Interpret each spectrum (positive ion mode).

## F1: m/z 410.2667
DOMINANT, >33%	157.101 [C12H13+], 183.115 [C14H15+], 197.131 [C15H17+], 199.148 [C15H19+], 209.133, 211.148 [C16H19+], 227.140 [C16H19O+], 317.225 [C24H29+ loss of C2H7NO3], 335.235 [C24H31O+ loss of C2H5NO2]
INTERMEDIATE, 8-33%	105.067, 119.084 [C9H11+], 131.084 [C10H11+], 155.085 [C12H11+], 158.082, 159.115 [C12H15+], 169.099 [C13H13+], 171.117 [C13H15+], 185.130 [C14H17+], 195.117 [C15H15+], 210.135, 223.146 [C17H19+], 225.162 [C17H21+], 235.147 [C18H19+], 237.163 [C18H21+], 252.187, 253.160, 291.208 [C22H27+], 410.263 [C26H36NO3+ precursor]
Interpretation: Ion formula probably C26H36NO3+. Possibly formed in the source. Retention time: 270 s.

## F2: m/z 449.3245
DOMINANT, >33%	213.164 [C16H21+], 413.303 [C27H41O3+ loss of 2 H2O], 414.303
INTERMEDIATE, 8-33%	105.068 [C8H9+], 107.085 [C8H11+], 119.085 [C9H11+], 133.099 [C10H13+], 145.100 [C11H13+], 147.115 [C11H15+], 159.117 [C12H15+], 161.129, 171.117 [C13H15+], 173.132 [C13H17+], 175.150, 185.131 [C14H17+], 187.148 [C14H19+], 199.148 [C15H19+], 201.163 [C15H21+], 211.146 [C16H19+], 214.169, 215.179 [C16H23+], 227.180 [C17H23+], 241.195 [C18H25+], 253.188, 255.208 [C19H27+], 321.257 [C24H33+], 339.268 [C24H35O+], 367.298 [C26H39O+ loss of CH6O4]
Interpretation: Likely CC(CCCC(CO)C(=O)O)C1CCC2C3C(O)CC4CC(O)CCC4(C)C3CC(O)C12C or a close isomer (C27H46O6, [M+H-H2O]+). Retention time: 315 s.

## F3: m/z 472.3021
DOMINANT, >33%	472.301 [C26H43NNaO5+ precursor]
INTERMEDIATE, 8-33%	381.312 [C25H42NaO+ loss of CHNO4]
MINOR, <8%	109.100 [C8H13+], 145.099, 159.117 [C12H15+], 161.129, 171.120, 173.132 [C13H17+], 185.132 [C14H17+], 199.148 [C15H19+], 201.162, 213.164 [C16H21+], 215.176, 227.182, 255.210 [C19H27+], 339.270, 363.307, 382.322, 397.271, 398.278, 399.273, 399.319, 400.332, 414.297, 415.291, 454.294, 455.294, 470.271
Interpretation: Ion formula probably C26H43NNaO5+. Retention time: 307 s.
Candidates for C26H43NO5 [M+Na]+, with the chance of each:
glycodeoxycholic acid, CC(CCC(=O)NCC(=O)O)C1CCC2C3CCC4CC(O)CCC4(C)C3CC(O)C12C, p=0.11
something else, p=0.89

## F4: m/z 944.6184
DOMINANT, >33%	335.235 [C24H31O+], 410.266 [C26H36NO3+], 412.281, 430.294 [C26H40NO4+], 464.281 [C22H42NO9+]
INTERMEDIATE, 8-33%	157.100 [C12H13+], 317.225 [C24H29+], 336.237, 337.247 [C19H33N2O3+], 411.269, 413.283, 428.280, 431.294 [C30H39O2+], 446.284, 448.301, 462.263, 465.286, 466.316
MINOR, <8%	158.082, 217.160, 252.162, 266.174 [C15H24NO3+], 292.191, 338.254, 429.289 [C29H37N2O+], 447.286, 463.267, 482.295
Interpretation: C52H86N3O12+; most likely C26H41NO6 as [2M+NH4]+. No structure assigned. This ion alone may not settle the call. Retention time: 271 s.

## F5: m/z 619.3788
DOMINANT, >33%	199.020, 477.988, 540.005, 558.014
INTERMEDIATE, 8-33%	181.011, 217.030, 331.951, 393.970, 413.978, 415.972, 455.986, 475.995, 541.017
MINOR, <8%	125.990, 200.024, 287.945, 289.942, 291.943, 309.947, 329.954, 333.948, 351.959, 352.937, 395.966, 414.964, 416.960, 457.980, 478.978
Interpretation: Ion formula probably C35H55O9+. A better scan would help confirm this. Some main peaks are unassigned, so the spectrum may be mixed. Retention time: 322 s.

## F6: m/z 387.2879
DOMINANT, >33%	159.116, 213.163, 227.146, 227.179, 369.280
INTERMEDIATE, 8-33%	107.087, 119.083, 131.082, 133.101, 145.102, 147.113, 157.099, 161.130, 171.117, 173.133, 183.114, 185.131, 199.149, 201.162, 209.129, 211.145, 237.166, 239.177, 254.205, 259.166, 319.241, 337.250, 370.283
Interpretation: C25H39O3+; most likely C25H38O3 as [M+H]+. No structure assigned. Retention time: 338 s.

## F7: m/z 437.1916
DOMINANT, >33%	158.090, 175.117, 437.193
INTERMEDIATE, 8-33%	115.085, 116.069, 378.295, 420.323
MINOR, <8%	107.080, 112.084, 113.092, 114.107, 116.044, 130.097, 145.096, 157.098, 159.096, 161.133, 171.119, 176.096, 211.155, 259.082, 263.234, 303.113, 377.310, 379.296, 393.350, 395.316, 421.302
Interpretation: Ion formula probably C24H30NaO6+. A better scan would help confirm this. Retention time: 326 s.

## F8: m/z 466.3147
DOMINANT, >33%	158.080 [C7H12NO3+], 209.134, 213.160, 227.140 [C16H19O+], 227.180 [C17H23+], 319.240 [C24H31+], 337.254, 412.281 [C26H38NO3+ loss of 3 H2O], 413.300
INTERMEDIATE, 8-33%	135.115 [C10H15+], 145.099 [C11H13+], 147.116 [C11H15+], 159.116 [C12H15+], 161.133 [C12H17+], 183.117 [C14H15+], 185.134, 187.148 [C14H19+], 199.146 [C15H19+], 201.164 [C15H21+], 211.148 [C16H19+], 225.164 [C17H21+], 229.157 [C16H21O+], 239.182, 255.176, 338.254, 414.297, 429.299, 430.299
Interpretation: Likely glycocholic acid, CC(CCC(=O)NCC(=O)O)C1CCC2C3C(O)CC4CC(O)CCC4(C)C3CC(O)C12C (C26H43NO6, [M+H]+). Retention time: 311 s.
Candidates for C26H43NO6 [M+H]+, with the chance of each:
glycocholic acid, CC(CCC(=O)NCC(=O)O)C1CCC2C3C(O)CC4CC(O)CCC4(C)C3CC(O)C12C, p=0.85
something else, p=0.15

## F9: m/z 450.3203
DOMINANT, >33%	158.081 [C7H12NO3+], 319.237, 337.250 [C24H33O+], 338.255, 339.267 [C24H35O+], 355.262 [C24H35O2+ loss of C2H9NO3], 412.284, 414.298 [C26H40NO3+ loss of 2 H2O], 430.292
INTERMEDIATE, 8-33%	147.116 [C11H15+], 159.116 [C12H15+], 161.132 [C12H17+], 175.108, 175.148 [C13H19+], 185.133 [C14H17+], 199.147 [C15H19+], 201.163 [C15H21+], 211.147 [C16H19+], 213.163 [C16H21+], 215.178 [C16H23+], 229.157 [C16H21O+], 252.158 [C14H22NO3+], 320.244, 321.252, 340.270, 356.266, 413.286, 415.300
Interpretation: Likely Glycoursodeoxycholic acid, CC(CCC(=O)NCC(=O)O)C1CCC2C3C(O)CC4CC(O)CCC4(C)C3CCC12C (C26H43NO5, [M+H]+). Likely class: Steroids and steroid derivatives. A better scan would help confirm this. Retention time: 285 s.
Candidates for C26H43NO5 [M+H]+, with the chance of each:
Glycoursodeoxycholic acid, CC(CCC(=O)NCC(=O)O)C1CCC2C3C(O)CC4CC(O)CCC4(C)C3CCC12C, p=0.78
glycodeoxycholic acid, CC(CCC(=O)NCC(=O)O)C1CCC2C3CCC4CC(O)CCC4(C)C3CC(O)C12C, p=0.03
something else, p=0.19

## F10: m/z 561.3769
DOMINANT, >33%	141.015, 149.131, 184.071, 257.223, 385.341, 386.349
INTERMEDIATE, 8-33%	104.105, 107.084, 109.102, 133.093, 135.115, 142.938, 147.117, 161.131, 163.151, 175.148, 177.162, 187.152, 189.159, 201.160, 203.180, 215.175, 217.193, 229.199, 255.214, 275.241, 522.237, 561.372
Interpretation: Small ions: 161.131 C12H17+, 147.117 C11H15+, 104.105 C5H14NO+. Retention time: 323 s.

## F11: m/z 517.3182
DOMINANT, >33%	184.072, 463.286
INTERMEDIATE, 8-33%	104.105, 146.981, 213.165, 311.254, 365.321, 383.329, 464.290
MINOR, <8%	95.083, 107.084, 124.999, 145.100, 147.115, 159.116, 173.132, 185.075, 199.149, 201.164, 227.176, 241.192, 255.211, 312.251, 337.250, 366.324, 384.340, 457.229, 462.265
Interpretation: Precursor loses 3 H2O to 463.286. Small ions: 159.116 C12H15+, 145.100 C11H13+, 104.105 C5H14NO+. Retention time: 329 s.

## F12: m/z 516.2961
DOMINANT, >33%	107.085 [C8H11+], 126.018 [C5H4NO3+], 147.118, 159.114, 199.147 [C15H19+], 201.164 [C15H21+], 208.062 [C7H14NO4S+], 213.164 [C16H21+], 215.178 [C16H23+], 227.141 [C16H19O+], 227.178 [C17H23+], 319.242, 337.250 [C24H33O+], 339.264 [C24H35O+], 462.262, 464.281, 465.283
INTERMEDIATE, 8-33%	109.101 [C8H13+], 121.101 [C9H13+], 135.114, 149.132 [C11H17+], 161.131 [C12H17+], 177.126 [C12H17O+], 185.130 [C14H17+], 209.134 [C13H21S+], 211.147 [C16H19+], 229.192, 323.272 [C24H35+]
Interpretation: Likely Taurocholic acid, CC(CCC(=O)NCCS(=O)(=O)O)C1CCC2C3C(O)CC4CC(O)CCC4(C)C3CC(O)C12C or a close isomer (C26H45NO7S, [M+H]+). Retention time: 290 s.
Candidates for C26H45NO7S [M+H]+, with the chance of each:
Taurocholic acid, CC(CCC(=O)NCCS(=O)(=O)O)C1CCC2C3C(O)CC4CC(O)CCC4(C)C3CC(O)C12C, p=0.32
CC(CCC(=O)NCCS(=O)(=O)O)C1CCC2C3(O)CCC4CC(O)CCC4(C)C3CC(O)C12C, p=0.04
CC(CCC(=O)NCCS(=O)(=O)O)C1CCC2C3C(O)CC4CC(O)CCC4(C)C3C(O)CC12C, p=0.03
CC(CCC(=O)NCCS(=O)(=O)O)C1CCC2C3CC(O)C4CC(O)CCC4(C)C3CC(O)C12C, p=0.03
something else, p=0.58

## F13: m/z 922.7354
DOMINANT, >33%	472.301 [C28H42NO5+]
INTERMEDIATE, 8-33%	381.313 [C27H41O+], 399.324 [C27H43O2+], 414.299 [C26H40NO3+], 417.333 [C27H45O3+], 473.305, 475.338 [C29H47O5+]
MINOR, <8%	400.326, 415.302, 432.307, 470.382 [C27H52NO5+], 474.309
Interpretation: Tentatively 5beta-Bufol, CC(CCCC(C)(O)CO)C1CCC2C3C(O)CC4CC(O)CCC4(C)C3CC(O)C12C or a related isomer (C27H48O5, [2M+NH4]+). This ion alone may not settle the call. Retention time: 306 s.

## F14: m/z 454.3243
DOMINANT, >33%	104.106 [C5H14NO+], 184.073 [C5H15NO4P+]
INTERMEDIATE, 8-33%	98.984 [H4O4P+], 124.998, 131.088, 155.009 [C3H8O5P+], 159.118, 161.132 [C12H17+], 189.165, 280.252, 282.274, 311.261, 452.381, 454.326 [C22H49NO6P+ precursor]
MINOR, <8%	95.084, 104.079, 105.114, 124.085, 140.067, 149.132 [C11H17+], 163.138, 173.110, 175.149, 201.159, 216.178, 312.269, 393.242, 415.310
Interpretation: Tentatively the lipid LPC O-14:0 (C22H48NO6P, [M+H]+). A better scan would help confirm this. Retention time: 332 s.

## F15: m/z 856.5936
DOMINANT, >33%	414.298 [C26H40NO3+]
INTERMEDIATE, 8-33%	339.267 [C24H35O+], 415.302, 432.309 [C26H42NO4+]
MINOR, <8%	158.081, 407.238, 412.281 [C26H38NO3+], 433.315, 450.315
Interpretation: The ion is C50H82NO10+. A better scan would help confirm this. Retention time: 300 s.

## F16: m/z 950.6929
DOMINANT, >33%	413.304 [C27H41O3+], 431.313 [C27H43O4+], 484.362 [C27H50NO6+], 487.301 [C29H43O6+], 489.318 [C29H45O6+]
INTERMEDIATE, 8-33%	411.289 [C27H39O3+], 412.282 [C26H38NO3+], 414.303, 429.299 [C27H41O4+], 430.295 [C26H40NO4+], 432.315, 448.305 [C26H42NO5+], 449.319 [C34H41+], 464.283 [C22H42NO9+], 466.315 [C26H44NO6+], 482.347 [C27H48NO6+], 485.287 [C29H41O6+], 485.368, 488.300
MINOR, <8%	415.307, 433.314, 447.303 [C34H39+], 450.320, 467.318, 471.307, 482.298, 486.288, 490.321
Interpretation: Ion formula probably C54H96NO12+. This ion alone may not settle the call. Retention time: 310 s.

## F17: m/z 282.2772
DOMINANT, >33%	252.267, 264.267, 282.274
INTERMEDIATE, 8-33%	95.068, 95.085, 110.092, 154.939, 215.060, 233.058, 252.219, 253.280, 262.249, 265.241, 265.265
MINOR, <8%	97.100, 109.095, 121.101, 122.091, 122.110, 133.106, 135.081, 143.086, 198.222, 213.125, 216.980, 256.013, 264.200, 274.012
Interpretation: Precursor loses H2O to 264.267, CH2O to 252.267. Formula candidates: C18H36NO+, score 0.86. Assuming C18H36NO+: main product ions: 264.267 C18H34N+, 252.267 C17H34N+, 198.222 C13H28N+, 121.101 C9H13+, 97.100 C7H13+, 95.085 C7H11+. Retention time: 324 s.

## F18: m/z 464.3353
DOMINANT, >33%	106.048 [C3H8NO3+], 199.145, 209.132 [C16H17+], 213.160, 323.272 [C24H35+], 337.252 [C24H33O+], 341.281 [C24H37O+], 412.279, 446.324 [C27H44NO4+ loss of H2O]
INTERMEDIATE, 8-33%	135.114, 145.098, 147.111, 149.133, 159.118, 161.130, 173.130, 175.148 [C13H19+], 187.146 [C14H19+], 201.161, 215.177 [C16H23+], 227.143 [C16H19O+], 227.180, 231.179, 241.193 [C18H25+], 255.210 [C19H27+], 319.241 [C24H31+], 324.276, 342.286
Interpretation: Tentatively serinolithocholic acid, CC(CCC(=O)NC(CO)C(=O)O)C1CCC2C3CCC4CC(O)CCC4(C)C3CCC12C (C27H45NO5, [M+H]+). Likely class: Steroids and steroid derivatives. Retention time: 330 s.
Candidates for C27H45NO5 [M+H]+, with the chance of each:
serinolithocholic acid, CC(CCC(=O)NC(CO)C(=O)O)C1CCC2C3CCC4CC(O)CCC4(C)C3CCC12C, p=0.67
something else, p=0.33

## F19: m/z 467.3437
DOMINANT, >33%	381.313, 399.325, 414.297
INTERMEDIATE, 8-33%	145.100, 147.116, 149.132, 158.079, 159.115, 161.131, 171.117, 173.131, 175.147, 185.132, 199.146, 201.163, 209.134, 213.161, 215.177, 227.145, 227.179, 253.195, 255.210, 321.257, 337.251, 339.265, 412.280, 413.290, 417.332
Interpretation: Small ions: 173.131 C13H17+, 161.131 C12H17+, 149.132 C11H17+, 147.116 C11H15+. Retention time: 304 s.

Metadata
Source given for the study: animalia
Acquired on: maXis
Preparation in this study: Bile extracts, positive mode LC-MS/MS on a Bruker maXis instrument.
Method: positive mode LC-MS/MS, maXis
Material: bile
Data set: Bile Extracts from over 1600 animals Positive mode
Tags: Bile Acids, Animals, Bile Salts
